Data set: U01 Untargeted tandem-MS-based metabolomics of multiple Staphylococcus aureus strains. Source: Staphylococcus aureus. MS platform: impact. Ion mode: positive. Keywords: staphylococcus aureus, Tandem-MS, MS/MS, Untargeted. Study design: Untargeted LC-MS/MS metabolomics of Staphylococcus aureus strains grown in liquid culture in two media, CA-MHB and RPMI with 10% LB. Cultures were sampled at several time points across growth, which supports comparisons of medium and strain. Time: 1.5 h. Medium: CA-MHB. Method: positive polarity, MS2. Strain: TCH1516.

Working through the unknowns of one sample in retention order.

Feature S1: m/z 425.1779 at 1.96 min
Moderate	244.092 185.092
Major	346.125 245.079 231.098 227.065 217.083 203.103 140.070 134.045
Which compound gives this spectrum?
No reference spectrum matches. No confident formula.

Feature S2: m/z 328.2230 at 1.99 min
Minor	231.112 87.101
Moderate	229.158 213.161 [C11H21N2O2+] 186.166 141.103 [C7H13N2O+] 117.074
Major	185.165 [C10H21N2O+] 116.070 [C5H10NO2+] 86.097 [C5H12N+]
Identity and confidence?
[M+H]+ of C16H29N3O4; a weak lead is Leu-Val-Pro, CC(C)CC(N)C(=O)NC(C(=O)N1CCCC1C(=O)O)C(C)C or something close to it.
Chance of each structure for C16H29N3O4 [M+H]+: Ile-Val-Pro, CCC(C)C(N)C(=O)NC(C(=O)N1CCCC1C(=O)O)C(C)C, p=0.10; Val-Ile-Pro, CCC(C)C(NC(=O)C(N)C(C)C)C(=O)N1CCCC1C(=O)O, p=0.08; Leu-Val-Pro, CC(C)CC(N)C(=O)NC(C(=O)N1CCCC1C(=O)O)C(C)C, p=0.06; Val-Leu-Pro, CC(C)CC(NC(=O)C(N)C(C)C)C(=O)N1CCCC1C(=O)O, p=0.04; not listed, p=0.72

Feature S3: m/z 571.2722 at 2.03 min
Moderate	367.164 [C21H23N2O4+] 339.166 258.108 [C10H16N3O5+] 244.128 [C10H18N3O4+] 240.099 188.112 185.054 [C7H9N2O4+]
Major	286.105 268.093 [C11H14N3O5+] 187.107 [C8H15N2O3+]
Best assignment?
Likely formula C24H38N6O10 ([M+H]+, ion C24H39N6O10+).

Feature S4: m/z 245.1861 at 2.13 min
Moderate	198.132 169.135 152.103 85.041
Major	197.126 [C10H17N2O2+ (C2H8O lost)] 130.066 [C9H8N+] 129.064 [C5H9N2O2+] 87.100 86.097 [C5H12N+] 84.044 [C4H6NO+]
What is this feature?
Tentative composition C12H25N2O3+. Likely class: Carboxylic acids and derivatives.

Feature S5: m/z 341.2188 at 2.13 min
Moderate	281.085 245.163 [C15H21N2O+ (CH8N2O3 lost)] 226.159 130.086 [C6H12NO2+] 120.070 101.107 [C5H13N2+] 84.080 [C5H10N+]
Major	341.218 [C16H29N4O4+ precursor] 244.168 147.112 [C6H15N2O2+]
Identity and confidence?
Likely formula C16H28N4O4 ([M+H]+, ion C16H29N4O4+). This scan alone may not settle the call.
Chance of each structure for C16H28N4O4 [M+H]+: prolylprolyllysine, NCCCCC(NC(=O)C1CCCN1C(=O)C1CCCN1)C(=O)O, p=0.31; not listed, p=0.69

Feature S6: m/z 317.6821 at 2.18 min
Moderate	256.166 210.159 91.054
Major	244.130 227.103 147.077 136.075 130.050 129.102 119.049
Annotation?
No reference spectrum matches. No confident formula. Small ions: 91.054 C7H7+. Commonly read as 91.054 (benzyl or tropylium), though other structures fit.

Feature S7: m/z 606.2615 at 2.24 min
Moderate	376.170 328.116 298.144 [C18H20NO3+]
Major	475.164 [C18H27N4O11+] 346.126 [C13H20N3O8+] 245.078 [C9H13N2O6+] 243.136 231.097 [C9H15N2O5+] 217.082 [C8H13N2O5+] 203.103 [C8H15N2O4+]
Best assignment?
Likely formula C24H39N5O13 ([M+H]+, ion C24H40N5O13+). This scan alone may not settle the call.

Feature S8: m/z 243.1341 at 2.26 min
Moderate	225.121 [C11H17N2O3+ (H2O lost)] 198.130 152.109 113.105 102.086
Major	197.127 [C10H17N2O2+ (CH2O2 lost)] 169.135 141.100 86.097 [C5H12N+] 84.044 [C4H6NO+]
What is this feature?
Likely formula C11H18N2O4 ([M+H]+, ion C11H19N2O4+). Likely class: Carboxylic acids and derivatives.
Chance of each structure for C11H18N2O4 [M+H]+: Pyroglutamylleucine, CC(C)CC(NC(=O)C1CCC(=O)N1)C(=O)O, p=0.38; PyroglutamylIsoleucine, CCC(C)C(NC(=O)C1CCC(=O)N1)C(=O)O, p=0.04; CC(C)CC1NC(=O)CNC(=O)C(C)OC1=O (in silico), p=0.03; not listed, p=0.55

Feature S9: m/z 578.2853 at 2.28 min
Moderate	350.139 [C13H24N3O6S+] 268.130 259.076 203.102 [C8H15N2O4+]
Major	514.288 376.191 332.128 [C13H22N3O5S+] 312.192 229.155 [C11H21N2O3+] 185.092 [C8H13N2O3+]
Which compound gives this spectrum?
Likely formula C24H43N5O9S ([M+H]+, ion C24H44N5O9S+).

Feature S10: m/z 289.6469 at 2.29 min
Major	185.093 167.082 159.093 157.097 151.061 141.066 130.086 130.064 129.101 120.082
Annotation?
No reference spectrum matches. No confident formula.

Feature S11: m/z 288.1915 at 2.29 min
Major	195.076 185.093 [C8H13N2O3+] 170.057 167.080 157.098 [C7H13N2O2+] 151.060 130.085 [C6H12NO2+] 130.064 [C9H8N+] 120.080 [C8H10N+] 113.072 [C5H9N2O+]
Identity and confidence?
Likely formula C13H25N3O4 ([M+H]+, ion C13H26N3O4+). This scan alone may not settle the call.
Chance of each structure for C13H25N3O4 [M+H]+: Leu-Gly-Val, CC(C)CC(N)C(=O)NCC(=O)NC(C(=O)O)C(C)C, p=0.16; Ile-Gly-Val, CCC(C)C(N)C(=O)NCC(=O)NC(C(=O)O)C(C)C, p=0.06; Gly-Ile-Val, CCC(C)C(NC(=O)CN)C(=O)NC(C(=O)O)C(C)C, p=0.06; Gly-Leu-Val, CC(C)CC(NC(=O)CN)C(=O)NC(C(=O)O)C(C)C, p=0.04; not listed, p=0.68

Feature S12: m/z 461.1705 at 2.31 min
Minor	84.044 [C4H6NO+]
Moderate	243.079 215.084 202.091 195.077 [C9H11N2O3+] 168.084 155.082 [C7H11N2O2+] 102.055 [C4H8NO2+]
Major	201.087 [C8H13N2O4+] 167.081 [C8H11N2O2+]
Annotation?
Tentative composition C18H29N4O8S+.

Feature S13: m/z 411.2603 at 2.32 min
Minor	400.229 221.103 207.110 199.142 136.078 110.070
Moderate	214.126 171.147 116.070 [C5H10NO2+]
Major	213.123 [C10H17N2O3+]
Annotation?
[M+H]+ of C20H34N4O5; probably CC(C)C(N)C(=O)NC(C(=O)N1CCCC1C(=O)N1CCCC1C(=O)O)C(C)C or a near isomer.
Chance of each structure for C20H34N4O5 [M+H]+: CC(C)C(N)C(=O)NC(C(=O)N1CCCC1C(=O)N1CCCC1C(=O)O)C(C)C, p=0.77; not listed, p=0.23

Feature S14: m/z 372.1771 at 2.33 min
Moderate	215.139 [C10H19N2O3+] 198.133 141.067 [C6H9N2O2+] 129.103 [C6H13N2O+]
Major	197.129 [C10H17N2O2+] 148.061 [C5H10NO4+] 130.048 [C5H8NO3+] 102.055 [C4H8NO2+] 86.097 [C5H12N+] 84.044 [C4H6NO+]
Annotation?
Likely formula C16H25N3O7 ([M+H]+, ion C16H26N3O7+).
Chance of each structure: CC(C)CC(NC(=O)C1CCC(=O)N1)C(=O)NC(CCC(=O)O)C(=O)O as [M+H]+ (in silico), p=0.15; Glu-Leu-Glu, CC(C)CC(NC(=O)C(N)CCC(=O)O)C(=O)NC(CCC(=O)O)C(=O)O as [M+H-H2O]+, p=0.10; not listed, p=0.75

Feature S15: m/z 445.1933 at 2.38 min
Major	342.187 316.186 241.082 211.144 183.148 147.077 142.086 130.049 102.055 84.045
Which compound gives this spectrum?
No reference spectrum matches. No confident formula. Small ions: 102.055 C4H8NO2+, 84.045 C4H6NO+. Commonly read as 84.045 (glutamate or glutamine fragment), though other structures fit.

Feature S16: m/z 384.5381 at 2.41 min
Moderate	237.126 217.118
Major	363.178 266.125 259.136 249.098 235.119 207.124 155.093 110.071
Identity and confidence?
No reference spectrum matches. No confident formula.

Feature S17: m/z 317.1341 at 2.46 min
Major	288.202 183.151 175.117 171.075 [C7H11N2O3+] 148.061 [C5H10NO4+] 142.086 [C7H12NO2+] 130.049 [C5H8NO3+] 102.090 [C5H12NO+] 102.054 [C4H8NO2+] 84.046 [C4H6NO+]
Annotation?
Likely formula C13H20N2O7 ([M+H]+, ion C13H21N2O7+).

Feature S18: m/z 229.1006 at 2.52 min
Minor	154.108 153.067 126.074 84.046
Moderate	182.099 153.101 [C8H13N2O+ (C2H4OS lost)]
Major	181.097 [C9H13N2O2+ (CH4S lost)] 125.071 [C6H9N2O+]
Which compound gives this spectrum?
[M+H]+ of C10H16N2O2S; a weak lead is cyclo(methionylpropyl), CSCCC1NC(=O)C2CCCN2C1=O or something close to it.
Chance of each structure for C10H16N2O2S [M+H]+: cyclo(methionylpropyl), CSCCC1NC(=O)C2CCCN2C1=O, p=0.60; not listed, p=0.40

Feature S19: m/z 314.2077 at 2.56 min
Minor	86.096 [C5H12N+]
Moderate	197.126 [C10H17N2O2+] 169.134 [C9H17N2O+] 156.121 141.140 [C8H17N2+] 110.071 [C5H8N3+] 98.097 [C6H12N+]
Major	201.124 [C9H17N2O3+] 155.118 [C8H15N2O+] 112.112 [C7H14N+]
What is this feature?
Likely formula C15H27N3O4 ([M+H]+, ion C15H28N3O4+). Likely class: Carboxylic acids and derivatives.

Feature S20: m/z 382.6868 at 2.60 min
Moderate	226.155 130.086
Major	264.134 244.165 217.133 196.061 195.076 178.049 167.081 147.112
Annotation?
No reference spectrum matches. No confident formula.

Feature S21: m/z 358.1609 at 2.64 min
Major	229.119 [C10H17N2O4+] 201.123 [C9H17N2O3+] 199.072 [C8H11N2O4+] 183.111 [C9H15N2O2+] 181.061 [C8H9N2O3+] 166.085 [C9H12NO2+] 139.050 [C6H7N2O2+] 132.102 [C6H14NO2+] 120.079 [C8H10N+] 86.097 [C5H12N+]
What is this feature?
Tentative composition C15H24N3O7+.

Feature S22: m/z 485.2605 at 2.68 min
Minor	141.065 [C6H9N2O2+] 84.044 [C4H6NO+]
Moderate	244.136 225.122 [C11H17N2O3+] 198.131 133.105 86.096 [C5H12N+]
Major	243.134 [C11H19N2O4+] 197.128 [C10H17N2O2+] 132.102 [C6H14NO2+]
Annotation?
Tentative composition C22H37N4O8+.

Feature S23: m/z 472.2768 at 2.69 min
Moderate	226.155 [C11H20N3O2+]
Major	357.214 [C16H29N4O5+] 302.171 [C13H24N3O5+] 260.160 [C11H22N3O4+] 211.144 [C11H19N2O2+] 197.128 [C10H17N2O2+] 183.148 [C10H19N2O+] 169.133 [C9H17N2O+] 155.081 [C7H11N2O2+] 147.076 [C5H11N2O3+]
Annotation?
Likely formula C21H37N5O7 ([M+H]+, ion C21H38N5O7+).

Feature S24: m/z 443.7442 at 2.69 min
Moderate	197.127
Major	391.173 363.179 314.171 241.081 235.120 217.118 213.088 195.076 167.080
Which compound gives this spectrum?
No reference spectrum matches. No confident formula.

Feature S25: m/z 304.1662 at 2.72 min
Moderate	233.128 [C13H17N2O2+ (C3H5NO lost)] 136.074 130.062 84.045 [C4H6NO+]
Major	188.069 [C11H10NO2+] 170.058 [C11H8NO+] 159.091 [C10H11N2+] 146.061 [C9H8NO+] 144.081 [C10H10N+] 132.080 [C9H10N+]
What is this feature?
[M+H]+ of C16H21N3O3; a weak lead is Val-trp, CC(C)C(N)C(=O)NC(Cc1c[nH]c2ccccc12)C(=O)O or something close to it.
Chance of each structure for C16H21N3O3 [M+H]+: Val-trp, CC(C)C(N)C(=O)NC(Cc1c[nH]c2ccccc12)C(=O)O, p=0.56; 2-(2-aminopentanoylamino)-3-(1H-indol-3-yl)propanoic acid, CCCC(N)C(=O)NC(Cc1c[nH]c2ccccc12)C(=O)O, p=0.07; tryptophylvaline, CC(C)C(NC(=O)C(N)Cc1c[nH]c2ccccc12)C(=O)O, p=0.04; not listed, p=0.33

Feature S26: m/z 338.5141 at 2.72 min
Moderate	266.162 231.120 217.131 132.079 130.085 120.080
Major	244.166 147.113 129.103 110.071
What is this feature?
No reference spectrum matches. No confident formula. Small ions: 129.103 C6H13N2O+, 120.080 C8H10N+. Commonly read as 120.080 (phenylalanine immonium), though other structures fit.

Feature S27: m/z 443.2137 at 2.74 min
Major	363.179 241.081 [C10H13N2O5+] 235.119 217.117 [C9H17N2O4+] 213.085 [C9H13N2O4+] 203.137 [C9H19N2O3+] 197.127 [C10H17N2O2+] 195.076 [C9H11N2O3+] 167.081 [C8H11N2O2+] 86.096 [C5H12N+]
What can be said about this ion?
Tentative composition C19H31N4O8+.

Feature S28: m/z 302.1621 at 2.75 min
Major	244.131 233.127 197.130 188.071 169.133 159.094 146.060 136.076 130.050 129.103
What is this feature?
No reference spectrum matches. No confident formula. Small ions: 130.050 C5H8NO3+, 129.103 C6H13N2O+.

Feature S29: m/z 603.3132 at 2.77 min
Moderate	407.193 245.132 233.127 [C13H17N2O2+] 227.102 169.133 [C9H17N2O+] 147.075 [C5H11N2O3+] 136.075 [C8H10NO+]
Major	603.314 [C29H43N6O8+ precursor] 244.129 [C10H18N3O4+] 197.128 [C10H17N2O2+]
Best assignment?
[M+H]+ of C29H42N6O8; probably CC(C)C(N)C(=O)N1CCCC1C(=O)NC(Cc1ccc(O)cc1)C(=O)N1CCCC1C(=O)NC(CCC(N)=O)C(=O)O or a near isomer. Likely class: Polypeptides.
Chance of each structure for C29H42N6O8 [M+H]+: CC(C)C(N)C(=O)N1CCCC1C(=O)NC(Cc1ccc(O)cc1)C(=O)N1CCCC1C(=O)NC(CCC(N)=O)C(=O)O, p=0.80; not listed, p=0.20

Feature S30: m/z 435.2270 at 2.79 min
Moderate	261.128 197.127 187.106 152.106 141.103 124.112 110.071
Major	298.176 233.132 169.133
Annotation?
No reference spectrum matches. No confident formula. Small ions: 141.103 C7H13N2O+, 124.112 C8H14N+.

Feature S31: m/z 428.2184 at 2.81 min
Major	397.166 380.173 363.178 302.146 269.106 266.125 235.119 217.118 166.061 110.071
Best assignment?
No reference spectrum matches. No confident formula.

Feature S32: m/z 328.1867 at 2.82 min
Moderate	213.158 [C11H21N2O2+]
Major	217.154 [C10H21N2O3+] 185.164 [C10H21N2O+] 183.112 [C9H15N2O2+] 138.092 [C8H12NO+] 129.102 [C6H13N2O+] 118.085 [C5H12NO2+] 110.072 [C5H8N3+] 86.098 [C5H12N+] 84.044 [C4H6NO+]
Which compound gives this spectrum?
Tentative composition C15H26N3O5+.

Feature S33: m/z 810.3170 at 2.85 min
Major	810.320 [C31H52N7O16S+ precursor] 693.239 675.228 546.188 376.117 300.119 247.075 231.096 219.080 171.076 [C7H11N2O3+]
Annotation?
Tentative composition C31H52N7O16S+.
Chance of each structure for C31H51N7O16S [M+H]+: CSCCC(NC(=O)C(N)CC(=O)O)C(=O)NC(CCC(=O)O)C(=O)NC(CO)C(=O)NC(C(=O)NC(CCC(=O)O)C(=O)NC(C(=O)O)C(C)C)C(C)O (in silico), p=0.12; not listed, p=0.88

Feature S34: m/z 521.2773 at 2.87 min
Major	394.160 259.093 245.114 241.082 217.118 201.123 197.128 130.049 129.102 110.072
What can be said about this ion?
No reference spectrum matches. No confident formula. Small ions: 130.049 C5H8NO3+.
